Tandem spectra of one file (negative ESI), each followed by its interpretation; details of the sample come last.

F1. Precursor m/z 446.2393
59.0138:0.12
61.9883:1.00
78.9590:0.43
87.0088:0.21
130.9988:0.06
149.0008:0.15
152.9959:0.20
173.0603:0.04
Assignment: Low-mass fragments fit 87.0088 C3H3O3-, 59.0138 C2H3O2-. Collision energy 27.5.

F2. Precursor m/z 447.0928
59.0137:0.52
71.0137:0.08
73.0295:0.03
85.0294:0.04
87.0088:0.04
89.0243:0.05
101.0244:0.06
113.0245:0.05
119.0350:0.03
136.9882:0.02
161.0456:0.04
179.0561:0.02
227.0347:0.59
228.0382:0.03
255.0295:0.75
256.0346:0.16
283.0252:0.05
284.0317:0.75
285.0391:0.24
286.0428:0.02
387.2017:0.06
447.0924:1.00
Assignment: Likely Kaempferol-3-O-glucoside, O=c1c(OC2OC(CO)C(O)C(O)C2O)c(-c2ccc(O)cc2)oc2cc(O)cc(O)c12 or a close isomer (C21H20O11, [M-H]-). Likely class: Flavonoids. Confidence 0.83. Collision energy 27.5.
Ranked candidates for C21H20O11 [M-H]-: Kaempferol-3-O-glucoside, O=c1c(OC2OC(CO)C(O)C(O)C2O)c(-c2ccc(O)cc2)oc2cc(O)cc(O)c12, p=83% | none of these, p=17%
Peak formulas, by exact mass: 447.0924 = C21H19O11- (precursor) | 227.0347 = C13H7O4- | 161.0456 = C6H9O5- | 113.0245 = C5H5O3- | 101.0244 = C4H5O3- | 89.0243 = C3H5O3- | 87.0088 = C3H3O3- | 85.0294 = C4H5O2- | 71.0137 = C3H3O2- | 59.0137 = C2H3O2-

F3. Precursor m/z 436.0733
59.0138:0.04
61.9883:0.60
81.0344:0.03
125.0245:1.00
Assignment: Low-mass fragments fit 125.0245 C6H5O3-. Tentative formulas, best first: C15H18NO14- (score 0.81, explains 94%); C16H22NO9S2- (score 0.13, explains 94%). Collision energy 27.5.

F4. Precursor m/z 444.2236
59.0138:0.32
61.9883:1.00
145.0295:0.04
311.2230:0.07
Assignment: Tentative formulas, best first: C21H34NO9- (score 0.89, explains 84%). Under C21H34NO9-: main product ions: 311.2230 C18H31O4-, 59.0138 C2H3O2-. Collision energy 27.5.

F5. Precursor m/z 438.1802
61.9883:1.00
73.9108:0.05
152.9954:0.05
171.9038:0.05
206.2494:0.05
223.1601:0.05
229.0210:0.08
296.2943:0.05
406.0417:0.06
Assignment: Tentative formulas, best first: C20H29N3O6P- (score 0.10, explains 52%). Collision energy 27.5.

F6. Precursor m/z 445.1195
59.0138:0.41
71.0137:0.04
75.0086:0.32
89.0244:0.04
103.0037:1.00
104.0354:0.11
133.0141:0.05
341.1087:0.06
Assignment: Tentative formulas, best first: C28H17N2O4- (score 0.60, explains 86%); C20H21N4O6S- (score 0.36, explains 95%). If right, neutral C28H18N2O4, [M-H]-. Under C28H17N2O4-: fragment formulas: 341.1087 C25H13N2-, 103.0037 C3H3O4-, 75.0086 C2H3O3-, 59.0138 C2H3O2-. Collision energy 27.5.

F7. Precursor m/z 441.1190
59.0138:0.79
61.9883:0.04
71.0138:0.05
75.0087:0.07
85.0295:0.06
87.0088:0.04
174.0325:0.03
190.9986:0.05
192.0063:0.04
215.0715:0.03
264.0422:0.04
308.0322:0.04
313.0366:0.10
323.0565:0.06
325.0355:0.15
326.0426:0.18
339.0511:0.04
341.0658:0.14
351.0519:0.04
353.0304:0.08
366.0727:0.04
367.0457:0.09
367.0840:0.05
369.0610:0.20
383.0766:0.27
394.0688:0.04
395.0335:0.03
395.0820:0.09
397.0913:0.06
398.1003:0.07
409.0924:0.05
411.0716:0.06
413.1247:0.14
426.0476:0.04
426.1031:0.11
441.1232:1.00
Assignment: Neutral losses: CO to 413.1247. Tentative formulas, best first: C23H21O9- (score 0.90, explains 82%); C15H25N2O11S- (score 0.08, explains 87%). If right, neutral C23H22O9, [M-H]-. Under C23H21O9-: main product ions: 413.1247 C22H21O8-, 411.0716 C21H15O9-, 409.0924 C22H17O8-, 383.0766 C20H15O8-, 369.0610 C19H13O8-, 367.0840 C20H15O7-, 367.0457 C19H11O8-, 351.0519 C19H11O7-, 339.0511 C18H11O7-, 325.0355 C17H9O7-, 323.0565 C18H11O6-, 313.0366 C16H9O7-, 215.0715 C13H11O3-, 87.0088 C3H3O3-, 85.0295 C4H5O2-, 75.0087 C2H3O3-, 71.0138 C3H3O2-, 59.0138 C2H3O2-. Collision energy 27.5.

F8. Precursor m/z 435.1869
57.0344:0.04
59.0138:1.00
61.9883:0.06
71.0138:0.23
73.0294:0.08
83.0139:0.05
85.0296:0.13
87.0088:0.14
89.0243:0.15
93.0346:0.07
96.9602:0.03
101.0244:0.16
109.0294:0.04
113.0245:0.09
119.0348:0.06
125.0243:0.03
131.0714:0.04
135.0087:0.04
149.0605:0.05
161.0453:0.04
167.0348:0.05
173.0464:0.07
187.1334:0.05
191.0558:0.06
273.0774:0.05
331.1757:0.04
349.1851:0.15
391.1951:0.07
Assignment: Low-mass fragments fit 113.0245 C5H5O3-, 101.0244 C4H5O3-, 93.0346 C6H5O-, 89.0243 C3H5O3-, 87.0088 C3H3O3-, 85.0296 C4H5O2-, 73.0294 C3H5O2-, 71.0138 C3H3O2-, 59.0138 C2H3O2-. Collision energy 27.5.

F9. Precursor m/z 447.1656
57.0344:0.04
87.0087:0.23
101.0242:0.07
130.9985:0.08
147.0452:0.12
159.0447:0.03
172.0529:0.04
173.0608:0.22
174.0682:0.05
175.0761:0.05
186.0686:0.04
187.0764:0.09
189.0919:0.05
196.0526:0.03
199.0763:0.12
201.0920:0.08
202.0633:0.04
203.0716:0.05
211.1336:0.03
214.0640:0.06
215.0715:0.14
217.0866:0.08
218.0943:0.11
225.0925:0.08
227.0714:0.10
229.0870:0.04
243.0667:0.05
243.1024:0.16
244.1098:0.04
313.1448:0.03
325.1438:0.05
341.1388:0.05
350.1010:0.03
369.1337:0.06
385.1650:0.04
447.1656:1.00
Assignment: Ion formula probably C23H27O9-. Confidence 0.89. Collision energy 27.5.
Peak formulas, by exact mass: 447.1656 = C23H27O9- (precursor) | 385.1650 = C22H25O6- | 369.1337 = C21H21O6- | 350.1010 = C17H18O8-• | 341.1388 = C20H21O5- | 313.1448 = C19H21O4- | 243.1024 = C15H15O3- | 243.0667 = C14H11O4- | 229.0870 = C14H13O3- | 227.0714 = C14H11O3- | 225.0925 = C15H13O2- | 218.0943 = C13H14O3-• | 217.0866 = C13H13O3- | 215.0715 = C13H11O3- | 214.0640 = C13H10O3-• | 211.1336 = C12H19O3- | 203.0716 = C12H11O3- | 202.0633 = C12H10O3-• | 201.0920 = C13H13O2- | 199.0763 = C13H11O2- | 196.0526 = C13H8O2-• | 189.0919 = C12H13O2- | 187.0764 = C12H11O2- | 186.0686 = C12H10O2-• | 175.0761 = C11H11O2- | 174.0682 = C11H10O2-• | 173.0608 = C11H9O2- | 172.0529 = C11H8O2-• | 159.0447 = C10H7O2- | 147.0452 = C9H7O2- | 130.9985 = C4H3O5- | 101.0242 = C4H5O3- | 87.0087 = C3H3O3- | 57.0344 = C3H5O-

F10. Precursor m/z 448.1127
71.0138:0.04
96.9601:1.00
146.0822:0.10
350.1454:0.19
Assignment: Low-mass fragments fit 146.0822 C6H12NO3-. Tentative formulas, best first: C14H26NO13S- (score 0.15, explains 96%). Collision energy 27.5.

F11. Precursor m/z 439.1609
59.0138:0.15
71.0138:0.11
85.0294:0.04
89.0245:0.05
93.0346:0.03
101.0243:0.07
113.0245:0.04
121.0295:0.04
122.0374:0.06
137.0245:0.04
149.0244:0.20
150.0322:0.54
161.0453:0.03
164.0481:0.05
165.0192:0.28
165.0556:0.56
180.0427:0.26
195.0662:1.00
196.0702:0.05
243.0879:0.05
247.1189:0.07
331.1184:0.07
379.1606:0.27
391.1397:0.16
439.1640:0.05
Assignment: Tentatively COc1cc(C(O)C(CO)Oc2c(OC)cc(C(O)C(O)CO)cc2OC)ccc1O (C21H28O10, [M-H]-). Confidence 0.63. Collision energy 27.5.
Ranked candidates for C21H28O10 [M-H]-: COc1cc(C(O)C(CO)Oc2c(OC)cc(C(O)C(O)CO)cc2OC)ccc1O, p=63% | none of these, p=37%
Peak formulas, by exact mass: 439.1640 = C21H27O10- (precursor) | 391.1397 = C20H23O8- | 331.1184 = C18H19O6- | 247.1189 = C11H19O6- | 243.0879 = C11H15O6- | 195.0662 = C10H11O4- | 180.0427 = C9H8O4-• | 165.0556 = C9H9O3- | 165.0192 = C8H5O4- | 150.0322 = C8H6O3-• | 149.0244 = C8H5O3- | 113.0245 = C5H5O3- | 101.0243 = C4H5O3- | 89.0245 = C3H5O3- | 85.0294 = C4H5O2- | 71.0138 = C3H3O2- | 59.0138 = C2H3O2-

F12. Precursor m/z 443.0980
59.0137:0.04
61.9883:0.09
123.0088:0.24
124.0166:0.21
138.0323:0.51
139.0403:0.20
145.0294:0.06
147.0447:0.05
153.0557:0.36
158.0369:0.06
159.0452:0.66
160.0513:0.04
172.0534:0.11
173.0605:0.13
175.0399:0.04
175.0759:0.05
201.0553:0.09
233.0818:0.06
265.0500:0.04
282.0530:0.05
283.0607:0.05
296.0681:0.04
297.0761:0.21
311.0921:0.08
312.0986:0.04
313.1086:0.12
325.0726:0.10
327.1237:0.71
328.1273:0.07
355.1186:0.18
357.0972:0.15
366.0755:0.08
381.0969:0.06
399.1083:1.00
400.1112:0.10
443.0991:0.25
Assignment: Ion formula probably C22H19O10-. Confidence 0.83. Collision energy 27.5.
Peak formulas, by exact mass: 443.0991 = C22H19O10- (precursor) | 399.1083 = C21H19O8- | 355.1186 = C20H19O6- | 327.1237 = C19H19O5- | 325.0726 = C18H13O6- | 313.1086 = C18H17O5- | 311.0921 = C18H15O5- | 283.0607 = C16H11O5- | 233.0818 = C13H13O4- | 201.0553 = C12H9O3- | 175.0759 = C11H11O2- | 173.0605 = C11H9O2- | 172.0534 = C11H8O2-• | 159.0452 = C10H7O2- | 153.0557 = C8H9O3- | 147.0447 = C9H7O2- | 145.0294 = C9H5O2- | 139.0403 = C7H7O3- | 138.0323 = C7H6O3-• | 124.0166 = C6H4O3-• | 59.0137 = C2H3O2-

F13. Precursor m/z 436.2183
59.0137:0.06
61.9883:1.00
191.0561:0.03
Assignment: Low-mass fragments fit 59.0137 C2H3O2-. Tentative formulas, best first: C19H34NO10- (score 0.71, explains 95%). Collision energy 27.5.

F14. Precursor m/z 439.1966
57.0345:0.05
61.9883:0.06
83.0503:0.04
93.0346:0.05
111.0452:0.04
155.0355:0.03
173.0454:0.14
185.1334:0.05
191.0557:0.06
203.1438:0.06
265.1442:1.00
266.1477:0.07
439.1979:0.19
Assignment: Low-mass fragments fit 93.0346 C6H5O-, 57.0345 C3H5O-. Tentative formulas, best first: C22H31O9- (score 0.48, explains 86%). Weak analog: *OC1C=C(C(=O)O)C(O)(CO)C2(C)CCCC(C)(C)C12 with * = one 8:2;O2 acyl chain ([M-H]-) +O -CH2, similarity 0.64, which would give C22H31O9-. Collision energy 27.5.

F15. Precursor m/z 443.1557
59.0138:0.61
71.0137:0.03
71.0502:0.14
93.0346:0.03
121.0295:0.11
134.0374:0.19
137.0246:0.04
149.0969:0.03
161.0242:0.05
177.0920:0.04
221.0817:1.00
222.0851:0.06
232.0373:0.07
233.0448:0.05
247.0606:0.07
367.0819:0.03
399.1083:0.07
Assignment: Ion C20H27O11-, likely [M+CH3COO]- of C18H24O9; structure open. Confidence 0.73. Collision energy 27.5.
Peak formulas, by exact mass: 221.0817 = C12H13O4- | 177.0920 = C11H13O2- | 161.0242 = C9H5O3- | 137.0246 = C7H5O3- | 134.0374 = C8H6O2-• | 121.0295 = C7H5O2- | 71.0502 = C4H7O- | 59.0138 = C2H3O2-
